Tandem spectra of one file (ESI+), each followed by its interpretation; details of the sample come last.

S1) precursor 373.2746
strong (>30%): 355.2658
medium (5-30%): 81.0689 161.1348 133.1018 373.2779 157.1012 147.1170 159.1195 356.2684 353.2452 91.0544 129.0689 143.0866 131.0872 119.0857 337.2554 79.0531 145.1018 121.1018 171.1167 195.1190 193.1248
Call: Composition C24H37O3+; not identified further. Observed at 215 s.

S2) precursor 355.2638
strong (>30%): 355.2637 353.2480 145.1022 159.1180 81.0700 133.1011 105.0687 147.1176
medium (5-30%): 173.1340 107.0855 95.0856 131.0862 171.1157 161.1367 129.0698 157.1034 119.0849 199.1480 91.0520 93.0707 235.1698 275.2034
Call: Composition C24H35O2+; not identified further. Observed at 219 s.
Candidates, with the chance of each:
Apocholic acid, CC(CCC(=O)O)C1CCC2=C3CCC4CC(O)CCC4(C)C3CC(O)C21C as [M+H-2H2O]+ 0.07
CC(CCC(=O)O)C1CCC2C3=CCC4C=CCCC4(C)C3=CCC21C as [M+H]+ (in silico) 0.04
CC(CCC(=O)O)C1CCC2C3CC(=O)C4CC(O)CCC4(C)C3CCC12C as [M+H-2H2O]+ 0.03
other 0.86

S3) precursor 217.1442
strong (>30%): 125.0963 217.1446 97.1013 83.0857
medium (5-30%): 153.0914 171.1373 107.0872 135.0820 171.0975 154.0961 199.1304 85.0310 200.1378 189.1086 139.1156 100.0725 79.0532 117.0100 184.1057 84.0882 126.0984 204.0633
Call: Losses from the precursor: CH2O2 to 171.1373. Tentatively azelaic acid monoethyl ester, CCOC(=O)CCCCCCCC(=O)O (C11H20O4, [M+H]+). A better scan would help confirm this. Observed at 220 s.
Candidates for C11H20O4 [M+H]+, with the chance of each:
azelaic acid monoethyl ester, CCOC(=O)CCCCCCCC(=O)O 0.65
other 0.35

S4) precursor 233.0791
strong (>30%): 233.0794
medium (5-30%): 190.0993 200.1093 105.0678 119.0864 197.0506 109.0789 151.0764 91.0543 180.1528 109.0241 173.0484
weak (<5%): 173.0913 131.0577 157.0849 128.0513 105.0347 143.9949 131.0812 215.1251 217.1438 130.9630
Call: Tentative composition C11H14NaO4+. Observed at 222 s.

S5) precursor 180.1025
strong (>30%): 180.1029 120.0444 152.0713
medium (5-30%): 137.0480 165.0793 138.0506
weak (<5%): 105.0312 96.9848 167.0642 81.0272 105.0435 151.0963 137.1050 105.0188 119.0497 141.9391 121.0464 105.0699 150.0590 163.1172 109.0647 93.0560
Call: Losses from the precursor: C2H4 to 152.0713. Fragments: 152.0713 C8H10NO2+, 120.0444 C7H6NO+, 119.0497 C8H7O+. Tentatively ethyl 4-(methylamino)benzoate, CCOC(=O)c1ccc(NC)cc1 (C10H13NO2, [M+H]+). Likely class: Benzene and substituted derivatives. Observed at 224 s.
Candidates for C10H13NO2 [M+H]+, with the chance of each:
ethyl 4-(methylamino)benzoate, CCOC(=O)c1ccc(NC)cc1 0.59
other 0.41

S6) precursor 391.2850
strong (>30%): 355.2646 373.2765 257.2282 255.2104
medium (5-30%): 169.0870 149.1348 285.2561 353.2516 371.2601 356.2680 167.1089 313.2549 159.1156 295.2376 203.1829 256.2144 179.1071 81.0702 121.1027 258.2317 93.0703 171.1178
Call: Losses from the precursor: 2 H2O to 355.2646. Composition C24H39O4+; not identified further. A better scan would help confirm this. Observed at 225 s.

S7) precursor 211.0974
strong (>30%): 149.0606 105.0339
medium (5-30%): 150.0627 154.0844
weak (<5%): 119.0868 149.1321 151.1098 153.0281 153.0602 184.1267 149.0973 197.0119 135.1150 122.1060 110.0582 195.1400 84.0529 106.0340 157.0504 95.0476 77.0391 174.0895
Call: [M+H]+ of C11H14O4, probably 2-(2-Hydroxyethoxy)ethyl benzoate, O=C(OCCOCCO)c1ccccc1. Likely class: Benzene and substituted derivatives. A better scan would help confirm this. Observed at 226 s.
Candidates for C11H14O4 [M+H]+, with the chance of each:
2-(2-Hydroxyethoxy)ethyl benzoate, O=C(OCCOCCO)c1ccccc1 0.77
other 0.23

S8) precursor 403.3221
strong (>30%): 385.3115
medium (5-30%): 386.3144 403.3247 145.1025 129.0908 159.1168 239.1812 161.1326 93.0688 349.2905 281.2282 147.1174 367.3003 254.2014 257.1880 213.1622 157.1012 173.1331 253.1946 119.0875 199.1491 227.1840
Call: Losses from the precursor: H2O to 385.3115. Tentatively CC(CCC(O)CCO)C1CCC2C3C(O)CC4CC(O)CCC4(C)C3CC(O)C12C or a related isomer (C26H46O5, [M+H-2H2O]+). Likely class: Steroids and steroid derivatives. Observed at 229 s.

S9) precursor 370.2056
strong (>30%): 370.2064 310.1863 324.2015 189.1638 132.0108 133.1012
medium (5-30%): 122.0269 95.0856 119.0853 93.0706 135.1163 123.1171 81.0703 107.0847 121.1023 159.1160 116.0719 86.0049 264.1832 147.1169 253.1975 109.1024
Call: Tentative composition C19H32NO4S+. Observed at 230 s.

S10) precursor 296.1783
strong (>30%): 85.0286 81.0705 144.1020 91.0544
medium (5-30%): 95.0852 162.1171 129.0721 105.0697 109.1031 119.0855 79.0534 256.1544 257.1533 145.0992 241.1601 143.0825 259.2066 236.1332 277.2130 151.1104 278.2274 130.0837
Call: Small ions: 119.0855 C9H11+, 105.0697 C8H9+, 95.0852 C7H11+, 91.0544 C7H7+, 85.0286 C4H5O2+, 81.0705 C6H9+. Observed at 236 s.

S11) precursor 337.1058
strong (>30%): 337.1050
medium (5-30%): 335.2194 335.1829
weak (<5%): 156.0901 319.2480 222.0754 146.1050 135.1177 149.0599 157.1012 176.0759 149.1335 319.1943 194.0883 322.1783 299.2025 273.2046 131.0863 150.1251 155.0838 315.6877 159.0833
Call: Small ions: 157.1012 C12H13+, 149.1335 C11H17+, 135.1177 C10H15+, 131.0863 C10H11+. Observed at 238 s.

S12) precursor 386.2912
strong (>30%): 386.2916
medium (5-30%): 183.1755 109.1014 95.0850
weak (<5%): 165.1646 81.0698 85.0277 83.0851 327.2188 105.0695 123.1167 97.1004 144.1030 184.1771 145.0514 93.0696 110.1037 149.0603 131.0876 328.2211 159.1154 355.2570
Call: Likely formula C21H39NO5 ([M+H]+, ion C21H40NO5+). Observed at 239 s.

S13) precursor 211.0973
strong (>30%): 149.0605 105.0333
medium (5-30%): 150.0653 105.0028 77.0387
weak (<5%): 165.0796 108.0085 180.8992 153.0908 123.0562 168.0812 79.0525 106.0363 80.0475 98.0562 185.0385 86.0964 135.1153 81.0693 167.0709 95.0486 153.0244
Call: Likely formula C11H14O4 ([M+H]+, ion C11H15O4+). A better scan would help confirm this. Observed at 239 s.
Candidates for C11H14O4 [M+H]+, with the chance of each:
2-(2-Hydroxyethoxy)ethyl benzoate, O=C(OCCOCCO)c1ccccc1 0.28
other 0.72

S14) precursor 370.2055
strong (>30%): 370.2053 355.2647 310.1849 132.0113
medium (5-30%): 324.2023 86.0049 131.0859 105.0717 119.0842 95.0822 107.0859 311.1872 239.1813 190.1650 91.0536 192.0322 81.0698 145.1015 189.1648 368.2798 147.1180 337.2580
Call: Losses from the precursor: C2H4O2 to 310.1849. Tentative composition C19H32NO4S+. A better scan would help confirm this. Observed at 239 s.

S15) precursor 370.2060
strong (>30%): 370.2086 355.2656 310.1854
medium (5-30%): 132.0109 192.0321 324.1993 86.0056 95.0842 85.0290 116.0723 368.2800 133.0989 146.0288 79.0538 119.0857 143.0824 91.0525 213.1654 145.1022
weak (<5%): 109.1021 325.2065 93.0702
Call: Losses from the precursor: CH2O2 to 324.1993, C2H4O2 to 310.1854. Small ions: 145.1022 C11H13+, 119.0857 C9H11+, 109.1021 C8H13+, 93.0702 C7H9+, 85.0290 C4H5O2+, 79.0538 C6H7+. Observed at 240 s.

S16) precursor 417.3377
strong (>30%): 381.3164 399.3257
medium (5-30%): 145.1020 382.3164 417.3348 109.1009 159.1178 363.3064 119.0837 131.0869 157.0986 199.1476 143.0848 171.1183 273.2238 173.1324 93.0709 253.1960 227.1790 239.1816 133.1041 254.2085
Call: Losses from the precursor: H2O to 399.3257, 2 H2O to 381.3164, 3 H2O to 363.3064. Likely formula C27H48O5 ([M+H-2H2O]+, ion C27H45O3+). Likely class: Steroids and steroid derivatives. Observed at 241 s.
Candidates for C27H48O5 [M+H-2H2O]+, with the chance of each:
CC(CO)CC(O)CC(C)C1CCC2C3C(O)CC4CC(O)CCC4(C)C3CC(O)C12C 0.06
Latimerol, CC(CCCC(CO)CO)C1CCC2C3C(O)CC4CC(O)CCC4(C)C3CC(O)C12C 0.05
5beta-Bufol, CC(CCCC(C)(O)CO)C1CCC2C3C(O)CC4CC(O)CCC4(C)C3CC(O)C12C 0.04
other 0.85

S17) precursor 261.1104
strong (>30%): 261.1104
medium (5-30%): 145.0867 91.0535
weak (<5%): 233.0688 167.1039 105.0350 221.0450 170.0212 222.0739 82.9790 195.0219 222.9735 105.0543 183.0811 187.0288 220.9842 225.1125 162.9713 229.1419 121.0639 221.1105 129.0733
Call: Tentative composition C13H18NaO4+. Observed at 242 s.

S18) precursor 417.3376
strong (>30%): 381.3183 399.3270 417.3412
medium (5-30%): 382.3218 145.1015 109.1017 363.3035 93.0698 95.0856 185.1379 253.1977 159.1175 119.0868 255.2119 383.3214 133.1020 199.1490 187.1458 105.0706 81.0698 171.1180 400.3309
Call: Losses from the precursor: H2O to 399.3270. Likely formula C27H48O5 ([M+H-2H2O]+, ion C27H45O3+). Likely class: Steroids and steroid derivatives. Observed at 242 s.
Candidates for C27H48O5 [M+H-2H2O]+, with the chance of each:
CC(CO)CC(O)CC(C)C1CCC2C3C(O)CC4CC(O)CCC4(C)C3CC(O)C12C 0.06
Latimerol, CC(CCCC(CO)CO)C1CCC2C3C(O)CC4CC(O)CCC4(C)C3CC(O)C12C 0.05
5beta-Bufol, CC(CCCC(C)(O)CO)C1CCC2C3C(O)CC4CC(O)CCC4(C)C3CC(O)C12C 0.04
other 0.85

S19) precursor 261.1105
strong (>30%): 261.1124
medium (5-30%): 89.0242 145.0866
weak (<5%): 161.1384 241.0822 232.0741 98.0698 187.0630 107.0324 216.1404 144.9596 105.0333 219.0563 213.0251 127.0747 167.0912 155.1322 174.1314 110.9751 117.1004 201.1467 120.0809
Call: Small ions: 145.0866 C7H13O3+, 120.0809 C8H10N+, 89.0242 C3H5O3+. Observed at 243 s.

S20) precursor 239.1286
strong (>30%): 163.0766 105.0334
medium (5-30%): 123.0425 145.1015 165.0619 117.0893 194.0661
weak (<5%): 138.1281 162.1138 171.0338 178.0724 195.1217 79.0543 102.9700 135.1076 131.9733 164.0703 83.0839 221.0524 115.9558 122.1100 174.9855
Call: Likely formula C13H18O4 ([M+H]+, ion C13H19O4+). Likely class: Benzene and substituted derivatives. A better scan would help confirm this. Observed at 243 s.
Candidates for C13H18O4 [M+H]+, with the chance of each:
1-(2-hydroxypropoxy)propan-2-yl benzoate, CC(O)COCC(C)OC(=O)c1ccccc1 0.30
3-(3-hydroxypropoxy)propyl benzoate, O=C(OCCCOCCCO)c1ccccc1 0.11
2-(2-hydroxypropoxy)propyl benzoate, CC(O)COC(C)COC(=O)c1ccccc1 0.05
1-(1-hydroxypropan-2-yloxy)propan-2-yl benzoate, CC(CO)OCC(C)OC(=O)c1ccccc1 0.05
2-(1-hydroxypropan-2-yloxy)propyl benzoate, CC(CO)OC(C)COC(=O)c1ccccc1 0.03
other 0.46

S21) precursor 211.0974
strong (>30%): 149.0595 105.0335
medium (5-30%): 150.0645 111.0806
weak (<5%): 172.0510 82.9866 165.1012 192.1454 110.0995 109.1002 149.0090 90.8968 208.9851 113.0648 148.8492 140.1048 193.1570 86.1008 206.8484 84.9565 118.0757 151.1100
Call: [M+H]+ of C11H14O4, probably 2-(2-Hydroxyethoxy)ethyl benzoate, O=C(OCCOCCO)c1ccccc1. Likely class: Benzene and substituted derivatives. A better scan would help confirm this. Observed at 243 s.
Candidates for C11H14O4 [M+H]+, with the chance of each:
2-(2-Hydroxyethoxy)ethyl benzoate, O=C(OCCOCCO)c1ccccc1 0.77
other 0.23

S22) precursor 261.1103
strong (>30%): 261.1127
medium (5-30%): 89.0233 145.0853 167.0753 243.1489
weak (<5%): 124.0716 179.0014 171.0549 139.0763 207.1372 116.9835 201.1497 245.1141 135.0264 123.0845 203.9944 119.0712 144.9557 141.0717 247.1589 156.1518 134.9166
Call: Small ions: 139.0763 C8H11O2+, 119.0712 C5H11O3+, 89.0233 C3H5O3+. Observed at 244 s.

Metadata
Sample origin: Homo sapiens
Acquired on: maXis
Recent antibiotic use: <1 month
Material: stool
Clinical group: rotavirus vaccine non-responder
Extract: ethanol extraction
Data set: CMI - UVA Fecal Metabolomics 10.11.2018
MassIVE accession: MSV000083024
